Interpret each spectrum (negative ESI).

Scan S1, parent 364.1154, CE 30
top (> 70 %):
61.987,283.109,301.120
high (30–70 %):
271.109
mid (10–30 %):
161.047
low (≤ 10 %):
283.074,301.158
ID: Candidate ion formulas, none certain: C14H23NO8P- (score 0.33, explains 96%). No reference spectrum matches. tR 1.9 min.

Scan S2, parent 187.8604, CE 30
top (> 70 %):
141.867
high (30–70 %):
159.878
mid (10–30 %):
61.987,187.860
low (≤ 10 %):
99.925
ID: Reads as inorganic or metal-containing ion. tR 1.9 min.

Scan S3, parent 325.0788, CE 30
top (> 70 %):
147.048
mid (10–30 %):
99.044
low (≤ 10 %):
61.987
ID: C12H21O6S2-; most likely C12H22O6S2 as [M-H]-. No structure assigned. Another ion of the same compound would help confirm this. tR 1.9 min.
Peaks: 99.044: C5H7O2-; 147.048: C6H11O2S- (loss of C6H10O4S)

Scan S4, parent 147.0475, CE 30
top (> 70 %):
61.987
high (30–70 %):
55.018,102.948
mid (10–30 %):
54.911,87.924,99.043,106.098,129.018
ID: Tentative composition C6H9O4-. What was isolated is the M+2 isotope of that ion. The spectrum may be mixed. tR 1.9 min.

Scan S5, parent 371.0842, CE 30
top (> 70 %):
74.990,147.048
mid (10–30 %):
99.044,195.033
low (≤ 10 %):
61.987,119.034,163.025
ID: Tentative composition C13H23O8S2-. tR 1.9 min.
Peaks: 74.990: C2H3OS-; 99.044: C5H7O2-; 147.048: C6H11O2S-; 163.025: C6H11OS2-; 195.033: C6H11O5S- (loss of C7H12O3S)

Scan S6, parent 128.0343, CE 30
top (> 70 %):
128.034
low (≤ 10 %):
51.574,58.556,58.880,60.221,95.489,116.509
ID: Tentative composition C5H6NO3-. A better scan would help confirm this. tR 1.9 min.

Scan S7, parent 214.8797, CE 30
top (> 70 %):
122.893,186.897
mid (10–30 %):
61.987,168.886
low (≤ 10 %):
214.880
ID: Reads as inorganic or metal-containing ion. tR 1.9 min.

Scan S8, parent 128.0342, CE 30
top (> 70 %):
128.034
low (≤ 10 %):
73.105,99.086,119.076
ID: Composition C5H6NO3-; not identified further. A better scan would help confirm this. tR 2.0 min.

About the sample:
Organism: Arabidopsis thaliana
Mass spectrometer: Thermo Q Exactive HF hybrid Orbitrap
Method: HILIC amide, negative mode
Material: plant tissue
Data set: Arabidopsis Nit1 knockout metabolomics
